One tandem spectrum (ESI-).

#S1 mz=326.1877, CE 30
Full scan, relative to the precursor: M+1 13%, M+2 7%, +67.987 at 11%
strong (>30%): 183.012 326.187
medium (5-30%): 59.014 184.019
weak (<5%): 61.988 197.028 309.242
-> Likely formula C18H30O3S ([M-H]-, ion C18H29O3S-). The selected precursor is its M+1 isotope peak. RT 756 s.

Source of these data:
Organism or sample type: Homo sapiens
Mass spectrometer: Thermo Q Exactive Orbitrap
Study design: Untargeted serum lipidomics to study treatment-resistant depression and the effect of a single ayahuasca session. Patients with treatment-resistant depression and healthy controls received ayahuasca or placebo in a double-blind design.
This injection: treatment: ayahuasca; material: blood serum; clinical group: treatment-resistant depression; chromatography: Reversed phase; ACQUITY UPLC BEH C18 (50 x 2.1 mm, 1.7 µm); sample source: Blood serum
Data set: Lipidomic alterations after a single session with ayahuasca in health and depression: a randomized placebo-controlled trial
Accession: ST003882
